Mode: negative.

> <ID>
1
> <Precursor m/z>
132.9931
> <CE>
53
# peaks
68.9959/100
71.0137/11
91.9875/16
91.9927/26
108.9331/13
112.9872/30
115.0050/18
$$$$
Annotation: No formula scored well. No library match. The spectrum may be mixed. Retention time: 1646 s.

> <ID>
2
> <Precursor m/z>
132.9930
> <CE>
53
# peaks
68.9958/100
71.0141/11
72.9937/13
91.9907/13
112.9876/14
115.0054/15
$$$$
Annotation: No formula scored well. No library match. The spectrum may be mixed. Retention time: 1671 s.

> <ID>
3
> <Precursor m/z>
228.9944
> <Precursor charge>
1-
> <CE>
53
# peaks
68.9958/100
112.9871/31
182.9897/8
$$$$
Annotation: Tentative composition C4H3F6O4-. Estimated probability 0.84. Retention time: 1655 s.
Peak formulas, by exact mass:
68.9958 = CF3-
182.9897 = C3HF6O2- loss of CH2O2

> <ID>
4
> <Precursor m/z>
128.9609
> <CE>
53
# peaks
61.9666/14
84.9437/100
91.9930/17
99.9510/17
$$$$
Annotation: Likely inorganic or metal-containing ion. Estimated probability 0.65. The spectrum may be mixed. Retention time: 1653 s.

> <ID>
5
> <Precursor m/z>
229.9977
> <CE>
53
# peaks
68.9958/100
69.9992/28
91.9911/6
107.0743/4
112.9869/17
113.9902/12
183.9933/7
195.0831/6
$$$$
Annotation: Tentative composition C4H3F6O4-. The selected precursor is its M+1 isotope peak. Estimated probability 0.65. Retention time: 1630 s.

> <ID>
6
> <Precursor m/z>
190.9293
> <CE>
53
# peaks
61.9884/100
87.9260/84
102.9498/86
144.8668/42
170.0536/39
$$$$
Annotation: Likely inorganic or metal-containing ion. Estimated probability 0.65. Retention time: 1639 s.

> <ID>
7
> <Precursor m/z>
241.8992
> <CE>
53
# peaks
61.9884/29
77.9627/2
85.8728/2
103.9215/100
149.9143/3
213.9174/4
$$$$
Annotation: Likely inorganic or metal-containing ion. Estimated probability 0.80. Retention time: 1656 s.

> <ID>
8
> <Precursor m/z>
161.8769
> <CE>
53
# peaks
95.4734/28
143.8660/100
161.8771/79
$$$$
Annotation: Likely inorganic or metal-containing ion. This scan alone may not settle the call. Estimated probability 0.78. Retention time: 1659 s.

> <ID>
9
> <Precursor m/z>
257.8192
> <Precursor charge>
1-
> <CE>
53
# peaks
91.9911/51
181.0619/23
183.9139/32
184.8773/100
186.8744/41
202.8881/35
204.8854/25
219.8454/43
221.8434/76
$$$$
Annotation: Likely inorganic or metal-containing ion. Estimated probability 0.80. Retention time: 1652 s.

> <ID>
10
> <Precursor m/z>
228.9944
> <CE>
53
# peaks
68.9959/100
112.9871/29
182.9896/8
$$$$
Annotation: Tentative composition C4H3F6O4-. Estimated probability 0.84. Retention time: 1632 s.
Peak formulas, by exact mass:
68.9959 = CF3-
182.9896 = C3HF6O2- loss of CH2O2

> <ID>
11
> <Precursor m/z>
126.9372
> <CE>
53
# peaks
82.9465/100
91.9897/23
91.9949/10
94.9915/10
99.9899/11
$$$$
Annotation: Likely inorganic or metal-containing ion. This scan alone may not settle the call. Estimated probability 0.78. Retention time: 1668 s.

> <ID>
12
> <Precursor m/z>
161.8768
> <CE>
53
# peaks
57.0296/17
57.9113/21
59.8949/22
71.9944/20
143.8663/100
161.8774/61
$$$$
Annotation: Likely inorganic or metal-containing ion. Estimated probability 0.65. Retention time: 1633 s.

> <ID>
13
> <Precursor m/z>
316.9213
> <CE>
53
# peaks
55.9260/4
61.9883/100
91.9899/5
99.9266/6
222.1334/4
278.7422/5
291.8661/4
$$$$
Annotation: Tentative composition C7H8ClO6P2S-. This scan alone may not settle the call. Some main peaks are unassigned, so the spectrum may be mixed. Retention time: 1643 s.

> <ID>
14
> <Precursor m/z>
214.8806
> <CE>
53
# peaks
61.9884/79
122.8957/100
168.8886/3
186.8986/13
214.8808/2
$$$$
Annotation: Likely inorganic or metal-containing ion. Estimated probability 0.80. Retention time: 1645 s.

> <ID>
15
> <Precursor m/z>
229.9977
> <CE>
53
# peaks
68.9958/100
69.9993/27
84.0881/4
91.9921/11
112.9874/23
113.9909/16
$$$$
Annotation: Tentative composition C4H3F6O4-. The selected precursor is its M+1 isotope peak. Estimated probability 0.72. Retention time: 1655 s.

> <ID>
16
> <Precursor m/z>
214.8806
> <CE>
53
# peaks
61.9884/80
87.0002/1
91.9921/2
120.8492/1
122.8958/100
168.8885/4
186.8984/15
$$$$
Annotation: Likely inorganic or metal-containing ion. Estimated probability 0.80. Retention time: 1668 s.

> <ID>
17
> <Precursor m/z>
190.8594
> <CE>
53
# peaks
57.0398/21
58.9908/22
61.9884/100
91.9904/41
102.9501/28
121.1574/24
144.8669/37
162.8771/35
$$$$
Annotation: Likely inorganic or metal-containing ion. Estimated probability 0.80. The spectrum may be mixed. Retention time: 1646 s.

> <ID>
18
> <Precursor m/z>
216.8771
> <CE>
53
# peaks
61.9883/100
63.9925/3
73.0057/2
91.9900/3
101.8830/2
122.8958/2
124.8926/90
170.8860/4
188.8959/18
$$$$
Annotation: Likely inorganic or metal-containing ion. Estimated probability 0.80. Retention time: 1639 s.

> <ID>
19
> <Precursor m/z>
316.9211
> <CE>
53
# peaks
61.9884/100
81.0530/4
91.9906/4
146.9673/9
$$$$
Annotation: Tentative composition C7H8ClO6P2S-. This scan alone may not settle the call. Some main peaks are unassigned, so the spectrum may be mixed. Retention time: 1668 s.

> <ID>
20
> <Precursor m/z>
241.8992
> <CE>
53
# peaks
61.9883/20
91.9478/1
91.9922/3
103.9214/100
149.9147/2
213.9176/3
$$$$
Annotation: Likely inorganic or metal-containing ion. Estimated probability 0.80. Retention time: 1630 s.

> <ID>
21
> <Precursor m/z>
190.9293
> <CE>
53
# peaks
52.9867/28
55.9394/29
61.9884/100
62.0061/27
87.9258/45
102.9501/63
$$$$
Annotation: Likely inorganic or metal-containing ion. Estimated probability 0.80. Retention time: 1665 s.

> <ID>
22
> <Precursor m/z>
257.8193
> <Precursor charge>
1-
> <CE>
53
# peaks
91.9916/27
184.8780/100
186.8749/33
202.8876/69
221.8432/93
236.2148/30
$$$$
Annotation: Likely inorganic or metal-containing ion. Estimated probability 0.80. Retention time: 1627 s.

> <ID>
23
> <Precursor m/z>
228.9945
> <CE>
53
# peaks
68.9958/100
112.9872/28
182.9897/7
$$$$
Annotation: Tentative composition C4H3F6O4-. Estimated probability 0.84. Retention time: 1677 s.
Peak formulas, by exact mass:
68.9958 = CF3-
182.9897 = C3HF6O2- loss of CH2O2

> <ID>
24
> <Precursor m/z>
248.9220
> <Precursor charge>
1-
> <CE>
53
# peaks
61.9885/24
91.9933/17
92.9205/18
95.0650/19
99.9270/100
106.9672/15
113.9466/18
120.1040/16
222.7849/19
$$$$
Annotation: Likely inorganic or metal-containing ion. This scan alone may not settle the call. Estimated probability 0.78. Retention time: 1626 s.

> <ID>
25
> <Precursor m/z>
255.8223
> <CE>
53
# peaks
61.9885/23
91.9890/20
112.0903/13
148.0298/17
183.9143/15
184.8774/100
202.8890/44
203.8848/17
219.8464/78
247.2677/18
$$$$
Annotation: Likely inorganic or metal-containing ion. Estimated probability 0.80. Retention time: 1636 s.

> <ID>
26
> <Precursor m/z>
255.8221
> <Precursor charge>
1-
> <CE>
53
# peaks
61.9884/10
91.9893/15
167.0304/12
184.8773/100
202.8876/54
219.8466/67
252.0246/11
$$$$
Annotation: Likely inorganic or metal-containing ion. Estimated probability 0.80. Retention time: 1662 s.

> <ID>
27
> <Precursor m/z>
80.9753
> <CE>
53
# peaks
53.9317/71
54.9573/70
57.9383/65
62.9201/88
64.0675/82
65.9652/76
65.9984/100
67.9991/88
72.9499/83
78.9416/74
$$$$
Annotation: Likely inorganic or metal-containing ion. Estimated probability 0.65. Retention time: 1671 s.

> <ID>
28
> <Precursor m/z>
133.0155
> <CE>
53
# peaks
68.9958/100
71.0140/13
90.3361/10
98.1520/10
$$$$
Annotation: Tentative composition C5HN4O-. This scan alone may not settle the call. The spectrum may be mixed. Retention time: 1659 s.

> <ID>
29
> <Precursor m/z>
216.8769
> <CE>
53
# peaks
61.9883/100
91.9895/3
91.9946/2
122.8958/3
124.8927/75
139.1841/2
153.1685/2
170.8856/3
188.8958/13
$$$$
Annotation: Likely inorganic or metal-containing ion. Estimated probability 0.80. Retention time: 1661 s.

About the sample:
Acquired on: Thermo Q Exactive Orbitrap
Run type: blank
Study: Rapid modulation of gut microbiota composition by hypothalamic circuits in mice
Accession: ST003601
